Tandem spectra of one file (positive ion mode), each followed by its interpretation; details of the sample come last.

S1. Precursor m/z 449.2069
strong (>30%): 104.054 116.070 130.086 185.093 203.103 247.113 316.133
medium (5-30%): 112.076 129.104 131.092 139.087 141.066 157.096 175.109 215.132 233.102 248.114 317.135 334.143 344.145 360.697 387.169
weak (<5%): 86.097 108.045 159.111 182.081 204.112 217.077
The ion is C18H33N4O7S+. Class: Carboxylic acids and derivatives. It comes off at 1.7 min.
Peaks:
86.097 = C5H12N+
108.045 = C6H6NO+
112.076 = C6H10NO+
116.070 = C5H10NO2+
130.086 = C6H12NO2+
131.092 = C4H11N4O+
141.066 = C6H9N2O2+
157.096 = C7H13N2O2+
175.109 = C10H13N3+•
182.081 = C9H12NO3+
185.093 = C8H13N2O3+
203.103 = C8H15N2O4+
204.112 = C11H14N3O+
215.132 = C9H19N4S+
247.113 = C15H19OS+
334.143 = C13H24N3O5S+ (C5H9NO2 lost)
387.169 = C16H27N4O5S+ (C2H6O2 lost)

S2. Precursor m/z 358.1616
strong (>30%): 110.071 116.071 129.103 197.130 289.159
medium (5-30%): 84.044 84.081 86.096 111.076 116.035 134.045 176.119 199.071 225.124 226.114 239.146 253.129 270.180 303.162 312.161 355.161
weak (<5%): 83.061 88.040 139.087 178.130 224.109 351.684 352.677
Ion formula probably C15H24N3O7+. This scan alone may not settle the call. It comes off at 1.7 min.
Peaks:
83.061 = C4H7N2+
84.044 = C4H6NO+
84.081 = C5H10N+
86.096 = C5H12N+
110.071 = C5H8N3+
116.035 = C4H6NO3+
116.071 = C5H10NO2+
129.103 = C6H13N2O+
134.045 = C4H8NO4+
139.087 = C7H11N2O+
176.119 = C12H16O+•
199.071 = C8H11N2O4+ (C7H13NO3 lost)
225.124 = C11H17N2O3+ (C4H7NO4 lost)
253.129 = C10H21O7+ (C5H3N3 lost)
270.180 = C13H24N3O3+ (C2O4 lost)

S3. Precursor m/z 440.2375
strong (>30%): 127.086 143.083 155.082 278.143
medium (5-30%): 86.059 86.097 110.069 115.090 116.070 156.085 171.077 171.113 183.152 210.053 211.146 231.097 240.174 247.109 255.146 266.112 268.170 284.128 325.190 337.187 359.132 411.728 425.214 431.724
Low-mass fragments fit 116.070 C5H10NO2+, 86.097 C5H12N+, 86.059 C4H8NO+. It comes off at 1.7 min.

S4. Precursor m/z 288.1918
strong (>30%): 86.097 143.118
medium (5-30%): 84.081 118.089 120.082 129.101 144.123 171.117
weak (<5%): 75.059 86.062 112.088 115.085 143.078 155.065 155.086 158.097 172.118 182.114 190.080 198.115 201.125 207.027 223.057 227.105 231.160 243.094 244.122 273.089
Likely formula C13H25N3O4 ([M+H]+, ion C13H26N3O4+). This scan alone may not settle the call. It comes off at 1.8 min.
Structure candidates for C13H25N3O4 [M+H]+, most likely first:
Leu-Gly-Val, CC(C)CC(N)C(=O)NCC(=O)NC(C(=O)O)C(C)C: 0.14
Gly-Ile-Val, CCC(C)C(NC(=O)CN)C(=O)NC(C(=O)O)C(C)C: 0.13
Gly-Leu-Val, CC(C)CC(NC(=O)CN)C(=O)NC(C(=O)O)C(C)C: 0.10
Ala-Val-Val, CC(N)C(=O)NC(C(=O)NC(C(=O)O)C(C)C)C(C)C: 0.05
something else: 0.58
Peaks:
84.081 = C5H10N+
86.097 = C5H12N+
143.118 = C7H15N2O+ (C6H11NO3 lost)
155.086 = C12H11+ (CH15N3O4 lost)
158.097 = C11H12N+ (C2H14N2O4 lost)

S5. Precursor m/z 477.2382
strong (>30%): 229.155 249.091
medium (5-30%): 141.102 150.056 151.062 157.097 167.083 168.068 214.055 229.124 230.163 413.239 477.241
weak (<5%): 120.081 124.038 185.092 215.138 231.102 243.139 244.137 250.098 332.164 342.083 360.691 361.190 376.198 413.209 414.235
Likely formula C20H36N4O7S ([M+H]+, ion C20H37N4O7S+). Class: Polypeptides. It comes off at 1.8 min.
Structure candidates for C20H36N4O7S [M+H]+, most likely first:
CCC(C)C(NC(=O)C1CCCN1C(=O)C(CCS(C)=O)NC(=O)C(N)C(C)O)C(=O)O (in silico): 0.08
CC(C)CC(NC(=O)C1CCCN1C(=O)C(CCS(C)=O)NC(=O)C(N)C(C)O)C(=O)O (in silico): 0.03
something else: 0.89
Peaks:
120.081 = C8H10N+
124.038 = C6H6NO2+
141.102 = C7H13N2O+
151.062 = C6H7N4O+
157.097 = C7H13N2O2+
215.138 = C10H19N2O3+
229.124 = C12H21O2S+
229.155 = C11H21N2O3+
230.163 = C14H20N3+
231.102 = C14H15O3+
361.190 = C15H29N4O4S+ (C5H8O3 lost)
477.241 = C20H37N4O7S+ (precursor)

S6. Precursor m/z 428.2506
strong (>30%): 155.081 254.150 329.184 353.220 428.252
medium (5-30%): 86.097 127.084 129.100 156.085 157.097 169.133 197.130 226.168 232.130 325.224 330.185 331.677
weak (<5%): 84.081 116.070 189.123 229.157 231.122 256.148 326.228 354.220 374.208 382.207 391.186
Likely CC(C)C(N)C(=O)N1CCCC1C(=O)NCC(=O)NC(C(=O)NCC(=O)O)C(C)C or a close isomer (C19H33N5O6, [M+H]+). Class: Polypeptides. It comes off at 1.8 min.
Structure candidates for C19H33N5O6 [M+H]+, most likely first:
CC(C)C(N)C(=O)N1CCCC1C(=O)NCC(=O)NC(C(=O)NCC(=O)O)C(C)C: 0.75
something else: 0.25
Peaks:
84.081 = C5H10N+
86.097 = C5H12N+
116.070 = C5H10NO2+
155.081 = C7H11N2O2+
157.097 = C7H13N2O2+
169.133 = C9H17N2O+
189.123 = C8H17N2O3+
229.157 = C16H21O+ (C3H13N5O5 lost)
254.150 = C12H20N3O3+ (C7H14N2O3 lost)
428.252 = C19H34N5O6+ (precursor)

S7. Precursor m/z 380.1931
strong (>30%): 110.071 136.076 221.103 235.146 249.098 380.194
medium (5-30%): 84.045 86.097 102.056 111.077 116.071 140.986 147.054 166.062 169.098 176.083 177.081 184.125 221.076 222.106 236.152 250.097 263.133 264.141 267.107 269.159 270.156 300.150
Likely formula C17H25N5O5 ([M+H]+, ion C17H26N5O5+). Class: Polypeptides. It comes off at 1.8 min.
Peaks:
86.097 = C5H12N+
102.056 = C4H8NO2+
110.071 = C5H8N3+
116.071 = C5H10NO2+
136.076 = C8H10NO+
166.062 = C9H10O3+•
169.098 = C8H13N2O2+
176.083 = C11H12O2+•
221.103 = C10H13N4O2+ (C7H13NO3 lost)
249.098 = C11H13N4O3+ (C6H13NO2 lost)
250.097 = C15H12N3O+ (C2H14N2O4 lost)
263.133 = C9H19N4O5+ (C8H7N lost)
267.107 = C11H15N4O4+ (C6H11NO lost)
269.159 = C12H21N4O3+ (C5H5NO2 lost)
270.156 = C11H20N5O3+ (C6H6O2 lost)
380.194 = C17H26N5O5+ (precursor)

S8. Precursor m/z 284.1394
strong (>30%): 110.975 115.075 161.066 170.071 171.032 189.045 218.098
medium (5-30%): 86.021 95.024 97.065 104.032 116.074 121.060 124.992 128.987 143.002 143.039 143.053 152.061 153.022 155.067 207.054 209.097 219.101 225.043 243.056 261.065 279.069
Ion formula probably C16H18N3O2+. Another ion of the same compound would help confirm this. It comes off at 1.9 min.

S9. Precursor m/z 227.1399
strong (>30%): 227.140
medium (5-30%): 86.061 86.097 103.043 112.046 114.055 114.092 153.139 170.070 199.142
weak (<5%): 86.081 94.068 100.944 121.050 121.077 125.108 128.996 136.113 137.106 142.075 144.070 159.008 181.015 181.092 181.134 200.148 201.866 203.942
Likely cyclo(L-Leu-L-4-Hyp), CC(C)CC1NC(=O)C2CC(O)CN2C1=O or a close isomer (C11H18N2O3, [M+H]+). Class: Carboxylic acids and derivatives. This scan alone may not settle the call. It comes off at 1.9 min.
Structure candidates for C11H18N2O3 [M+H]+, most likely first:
cyclo(L-Leu-L-4-Hyp), CC(C)CC1NC(=O)C2CC(O)CN2C1=O: 0.44
CCC(C)C1NC(=O)C2CC(O)CN2C1=O: 0.04
CC(C)CC1NC(=O)C2C(O)CCN2C1=O: 0.04
something else: 0.48
Peaks:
86.061 = C4H8NO+ (C7H11NO2 lost)
86.097 = C5H12N+ (C6H7NO3 lost)
114.055 = C5H8NO2+ (C6H11NO lost)
114.092 = C6H12NO+ (C5H7NO2 lost)
125.108 = C7H13N2+ (C4H6O3 lost)
137.106 = C8H13N2+ (C3H6O3 lost)
153.139 = C9H17N2+ (C2H2O3 lost)
181.134 = C10H17N2O+ (CH2O2 lost)
227.140 = C11H19N2O3+ (precursor)

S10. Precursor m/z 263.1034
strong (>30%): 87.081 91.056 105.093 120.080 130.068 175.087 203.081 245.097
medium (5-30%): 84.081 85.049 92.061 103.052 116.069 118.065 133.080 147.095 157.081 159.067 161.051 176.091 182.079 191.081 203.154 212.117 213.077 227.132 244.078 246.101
Likely formula C13H14N2O4 ([M+H]+, ion C13H15N2O4+). It comes off at 1.9 min.

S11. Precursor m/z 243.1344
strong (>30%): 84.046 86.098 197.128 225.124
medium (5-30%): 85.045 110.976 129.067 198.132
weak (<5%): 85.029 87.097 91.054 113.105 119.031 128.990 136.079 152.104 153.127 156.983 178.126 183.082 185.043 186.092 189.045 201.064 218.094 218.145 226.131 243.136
Likely formula C11H18N2O4 ([M+H]+, ion C11H19N2O4+). Class: Carboxylic acids and derivatives. This scan alone may not settle the call. It comes off at 1.9 min.
Structure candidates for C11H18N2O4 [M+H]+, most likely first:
CC(C)CC1NC(=O)C(CCC(=O)O)NC1=O: 0.34
Pyroglutamylleucine, CC(C)CC(NC(=O)C1CCC(=O)N1)C(=O)O: 0.06
3-(5-butan-2-yl-3,6-dioxopiperazin-2-yl)propanoic acid, CCC(C)C1NC(=O)C(CCC(=O)O)NC1=O: 0.05
something else: 0.55
Peaks:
153.127 = C10H17O+ (CH2N2O3 lost)
197.128 = C10H17N2O2+ (CH2O2 lost)
225.124 = C11H17N2O3+ (H2O lost)

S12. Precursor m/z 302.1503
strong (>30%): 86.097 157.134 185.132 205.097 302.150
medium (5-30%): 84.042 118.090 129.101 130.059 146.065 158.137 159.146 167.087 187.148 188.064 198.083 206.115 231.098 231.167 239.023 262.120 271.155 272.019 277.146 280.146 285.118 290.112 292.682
Likely formula C16H19N3O3 ([M+H]+, ion C16H20N3O3+). This scan alone may not settle the call. It comes off at 1.9 min.
Structure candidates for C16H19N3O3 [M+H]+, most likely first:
prolyltryptophan, O=C(O)C(Cc1c[nH]c2ccccc12)NC(=O)C1CCCN1: 0.30
something else: 0.70
Peaks:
86.097 = C5H12N+
129.101 = C6H13N2O+ (C10H7NO2 lost)
185.132 = C14H17+ (C2H3N3O3 lost)
187.148 = C14H19+ (C2HN3O3 lost)
205.097 = C11H13N2O2+ (C5H7NO lost)
302.150 = C16H20N3O3+ (precursor)

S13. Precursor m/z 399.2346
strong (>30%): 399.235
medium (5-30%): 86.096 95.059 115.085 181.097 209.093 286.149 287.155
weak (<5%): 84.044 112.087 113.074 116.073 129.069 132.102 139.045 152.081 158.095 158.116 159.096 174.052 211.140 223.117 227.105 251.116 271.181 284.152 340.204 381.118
Likely formula C17H30N6O5 ([M+H]+, ion C17H31N6O5+). This scan alone may not settle the call. It comes off at 1.9 min.
Peaks:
84.044 = C4H6NO+
86.096 = C5H12N+
95.059 = C5H7N2+
112.087 = C5H10N3+
129.069 = C10H9+
132.102 = C6H14NO2+
152.081 = C7H10N3O+
181.097 = C9H13N2O2+
209.093 = C13H11N3+•
211.140 = C6H19N4O4+ (C11H12N2O lost)
223.117 = C10H15N4O2+ (C7H16N2O3 lost)
286.149 = C11H20N5O4+ (C6H11NO lost)
399.235 = C17H31N6O5+ (precursor)

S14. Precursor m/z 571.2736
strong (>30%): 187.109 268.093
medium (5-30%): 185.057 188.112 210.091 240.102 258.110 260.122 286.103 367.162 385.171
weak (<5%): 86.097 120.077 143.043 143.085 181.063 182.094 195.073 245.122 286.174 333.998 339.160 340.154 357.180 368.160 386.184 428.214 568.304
Likely formula C24H38N6O10 ([M+H]+, ion C24H39N6O10+). It comes off at 1.9 min.
Peaks:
185.057 = C8H5N6+
187.109 = C11H13N3+•
210.091 = C14H12NO+
240.102 = C15H14NO2+
245.122 = C9H17N4O4+
260.122 = C10H18N3O5+
268.093 = C11H14N3O5+
286.103 = C11H16N3O6+
357.180 = C20H25N2O4+
385.171 = C16H25N4O7+ (C8H14N2O3 lost)

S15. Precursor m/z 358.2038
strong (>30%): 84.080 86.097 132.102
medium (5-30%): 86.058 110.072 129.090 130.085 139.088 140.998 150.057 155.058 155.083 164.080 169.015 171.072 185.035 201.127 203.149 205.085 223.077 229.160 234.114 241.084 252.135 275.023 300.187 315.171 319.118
Losses from the precursor: C5H7NO3 to 229.160. Low-mass fragments fit 132.102 C6H14NO2+, 86.097 C5H12N+, 84.080 C5H10N+. It comes off at 2.0 min.

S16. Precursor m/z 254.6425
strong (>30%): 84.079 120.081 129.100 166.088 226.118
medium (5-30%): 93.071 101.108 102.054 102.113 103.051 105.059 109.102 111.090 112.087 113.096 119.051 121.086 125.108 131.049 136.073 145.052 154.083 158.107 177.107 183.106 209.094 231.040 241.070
No confident match or formula. It comes off at 2.0 min.

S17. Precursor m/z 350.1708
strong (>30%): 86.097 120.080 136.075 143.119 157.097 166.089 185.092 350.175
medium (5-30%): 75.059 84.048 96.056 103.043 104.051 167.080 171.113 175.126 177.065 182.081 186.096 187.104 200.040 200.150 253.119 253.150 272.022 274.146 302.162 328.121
Low-mass fragments fit 143.119 C7H15N2O+, 120.080 C8H10N+, 86.097 C5H12N+. It comes off at 2.0 min.

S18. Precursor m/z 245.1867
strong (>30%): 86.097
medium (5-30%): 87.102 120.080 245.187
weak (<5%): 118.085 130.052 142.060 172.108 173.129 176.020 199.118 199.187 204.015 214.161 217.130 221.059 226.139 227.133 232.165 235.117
Likely formula C12H24N2O3 ([M+H]+, ion C12H25N2O3+). Class: Carboxylic acids and derivatives. This scan alone may not settle the call. It comes off at 2.1 min.
Peaks:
86.097 = C5H12N+ (C7H13NO3 lost)
120.080 = C8H10N+ (C4H15NO3 lost)
245.187 = C12H25N2O3+ (precursor)

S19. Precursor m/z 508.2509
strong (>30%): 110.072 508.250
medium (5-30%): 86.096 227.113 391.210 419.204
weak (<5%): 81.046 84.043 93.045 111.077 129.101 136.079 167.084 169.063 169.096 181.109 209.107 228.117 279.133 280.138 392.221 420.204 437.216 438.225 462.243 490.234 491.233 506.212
Likely formula C22H33N7O7 ([M+H]+, ion C22H34N7O7+). Class: Polypeptides. It comes off at 2.1 min.
Structure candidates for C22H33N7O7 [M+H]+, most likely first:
CCC(C)C(NC(=O)CNC(=O)C1CCC(=O)N1)C(=O)NC(Cc1cnc[nH]1)C(=O)NC(C)C(=O)O (in silico): 0.21
something else: 0.79
Peaks:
86.096 = C5H12N+
110.072 = C5H8N3+
129.101 = C6H13N2O+
209.107 = C14H13N2+
391.210 = C18H27N6O4+ (C4H7NO3 lost)
419.204 = C19H27N6O5+ (C3H7NO2 lost)

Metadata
Study organism: Homo sapiens
Mass spectrometer: maXis
Study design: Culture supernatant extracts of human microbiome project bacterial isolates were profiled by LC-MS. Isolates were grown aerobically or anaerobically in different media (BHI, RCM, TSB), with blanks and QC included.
Run details: medium: brain heart infusion broth; setting: aerobic; extract: SPE, 100% methanol elution; method: C18 reverse phase, positive ESI, maXis Impact HD; material: culture supernatant
Data set: HMP cultures full set
Keywords: bacteria, cultures, gut
